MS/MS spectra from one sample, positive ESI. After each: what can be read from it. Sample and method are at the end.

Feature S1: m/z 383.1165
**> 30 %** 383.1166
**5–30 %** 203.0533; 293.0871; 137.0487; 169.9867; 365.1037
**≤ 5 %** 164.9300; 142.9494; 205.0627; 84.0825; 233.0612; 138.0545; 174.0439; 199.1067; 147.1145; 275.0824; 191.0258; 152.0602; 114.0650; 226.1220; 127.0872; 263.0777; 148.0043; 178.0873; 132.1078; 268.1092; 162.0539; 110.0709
Neutral losses: C6H12O6 to 203.0533. Retention 0.2 min.

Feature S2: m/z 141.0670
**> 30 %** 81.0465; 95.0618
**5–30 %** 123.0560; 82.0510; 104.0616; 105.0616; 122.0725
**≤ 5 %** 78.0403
Neutral losses: H2O to 123.0560, CH2O2 to 95.0618, C2H4O2 to 81.0465. Fragments with one fitting formula: 95.0618 C5H7N2+. Retention 0.3 min.

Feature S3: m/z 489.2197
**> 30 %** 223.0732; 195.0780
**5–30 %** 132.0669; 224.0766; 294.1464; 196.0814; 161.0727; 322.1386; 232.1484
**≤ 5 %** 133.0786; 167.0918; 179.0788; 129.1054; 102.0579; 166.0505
Fragments with one fitting formula: 132.0669 C5H10NO3+. Ranked ion formulas (unconfirmed): C20H33N4O10+, score 0.09. Retention 0.5 min.

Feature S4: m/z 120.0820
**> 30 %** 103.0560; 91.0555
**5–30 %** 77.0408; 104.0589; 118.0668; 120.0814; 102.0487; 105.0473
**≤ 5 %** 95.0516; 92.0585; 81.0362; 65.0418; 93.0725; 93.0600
Neutral losses: NH3 to 103.0560. Fragments with one fitting formula: 118.0668 C8H8N+, 91.0555 C7H7+. Possible markers: 91.0555 (benzyl or tropylium). Retention 0.5 min.

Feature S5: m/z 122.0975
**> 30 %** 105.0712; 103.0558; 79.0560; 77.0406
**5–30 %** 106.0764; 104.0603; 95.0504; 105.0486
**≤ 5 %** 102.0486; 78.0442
Neutral losses: NH3 to 105.0712, C2H7N to 77.0406. Fragments with one fitting formula: 105.0712 C8H9+. Retention 0.7 min.

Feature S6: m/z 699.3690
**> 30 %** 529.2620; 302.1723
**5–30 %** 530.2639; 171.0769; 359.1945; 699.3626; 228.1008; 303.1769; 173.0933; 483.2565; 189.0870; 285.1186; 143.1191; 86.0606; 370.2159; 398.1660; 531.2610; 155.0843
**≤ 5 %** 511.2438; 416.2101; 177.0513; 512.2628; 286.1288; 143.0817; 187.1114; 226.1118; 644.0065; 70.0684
Fragments with one fitting formula: 173.0933 C7H13N2O3+, 171.0769 C7H11N2O3+, 143.1191 C7H15N2O+, 86.0606 C4H8NO+. Ranked ion formulas (unconfirmed): C39H48FN6O5+, score 0.23. Retention 2.9 min.

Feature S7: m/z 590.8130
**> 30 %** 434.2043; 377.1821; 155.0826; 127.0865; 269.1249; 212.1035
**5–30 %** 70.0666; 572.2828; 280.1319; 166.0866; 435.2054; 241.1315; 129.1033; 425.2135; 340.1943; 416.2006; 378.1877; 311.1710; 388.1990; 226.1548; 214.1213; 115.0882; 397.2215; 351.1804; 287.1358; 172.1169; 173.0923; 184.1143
Fragments with one fitting formula: 115.0882 C5H11N2O+, 70.0666 C4H8N+. Possible markers: 70.0666 (proline immonium). Retention 3.1 min.

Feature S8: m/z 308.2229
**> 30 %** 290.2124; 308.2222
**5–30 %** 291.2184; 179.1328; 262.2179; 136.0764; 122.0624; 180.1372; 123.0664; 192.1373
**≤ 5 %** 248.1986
Neutral losses: CH2O2 to 262.2179. Ranked ion formulas (unconfirmed): C18H30NO3+, score 0.95. Top candidate: [M+H]+ of C18H29NO3. If C18H30NO3+: fragments: 290.2124 C18H28NO2+, 262.2179 C17H28NO+, 136.0764 C8H10NO+. Retention 4.2 min.

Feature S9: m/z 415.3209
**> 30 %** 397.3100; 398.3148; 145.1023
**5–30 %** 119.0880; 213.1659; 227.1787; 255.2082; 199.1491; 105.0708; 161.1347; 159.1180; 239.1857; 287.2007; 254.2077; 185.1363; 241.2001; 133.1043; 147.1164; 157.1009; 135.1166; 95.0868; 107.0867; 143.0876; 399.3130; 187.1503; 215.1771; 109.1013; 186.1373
Ion formula probably C27H43O3+. May be an in-source fragment. Retention 6.1 min.

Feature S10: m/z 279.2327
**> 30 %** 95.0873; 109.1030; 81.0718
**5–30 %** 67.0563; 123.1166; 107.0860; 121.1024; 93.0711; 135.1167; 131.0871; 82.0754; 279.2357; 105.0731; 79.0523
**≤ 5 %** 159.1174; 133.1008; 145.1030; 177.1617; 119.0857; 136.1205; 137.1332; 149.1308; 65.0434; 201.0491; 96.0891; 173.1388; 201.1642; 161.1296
Composition C18H31O2+; not identified further. Class: Fatty Acyls. This scan alone may not settle the call. (p = 0.98). Retention 6.4 min.
Peaks: 93.0711 C7H9+ loss of C11H22O2; 95.0873 C7H11+ loss of C11H20O2; 107.0860 C8H11+ loss of C10H20O2; 109.1030 C8H13+ loss of C10H18O2; 121.1024 C9H13+ loss of C9H18O2; 131.0871 C10H11+ loss of C8H20O2; 145.1030 C11H13+ loss of C7H18O2; 279.2357 C18H31O2+ (precursor)

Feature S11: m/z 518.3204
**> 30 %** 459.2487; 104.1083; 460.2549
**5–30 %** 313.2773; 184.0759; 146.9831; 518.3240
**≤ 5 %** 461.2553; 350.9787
Ion formula probably C24H50NNaO7P+. Another ion of the same compound would help confirm this. Retention 6.5 min.

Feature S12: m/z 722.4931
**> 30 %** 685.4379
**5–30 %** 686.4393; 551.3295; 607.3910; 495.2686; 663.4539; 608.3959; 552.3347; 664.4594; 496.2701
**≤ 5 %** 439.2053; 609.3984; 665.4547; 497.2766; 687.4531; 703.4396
Unassigned. Retention 11.2 min.

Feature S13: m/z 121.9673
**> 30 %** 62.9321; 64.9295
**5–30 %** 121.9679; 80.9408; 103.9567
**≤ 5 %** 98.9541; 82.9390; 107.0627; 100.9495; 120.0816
Reads as inorganic or metal-containing ion. (p = 0.80). Retention 12.1 min.

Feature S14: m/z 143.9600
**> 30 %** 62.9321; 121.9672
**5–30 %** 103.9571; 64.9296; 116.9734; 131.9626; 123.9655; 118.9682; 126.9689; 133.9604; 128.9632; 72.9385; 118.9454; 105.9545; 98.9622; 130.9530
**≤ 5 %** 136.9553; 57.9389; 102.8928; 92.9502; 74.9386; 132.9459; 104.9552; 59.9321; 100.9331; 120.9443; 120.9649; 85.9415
Reads as inorganic or metal-containing ion. (p = 0.80). Retention 12.2 min.

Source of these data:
Source: Acinonyx jubatus
Mass spectrometer: maXis
Study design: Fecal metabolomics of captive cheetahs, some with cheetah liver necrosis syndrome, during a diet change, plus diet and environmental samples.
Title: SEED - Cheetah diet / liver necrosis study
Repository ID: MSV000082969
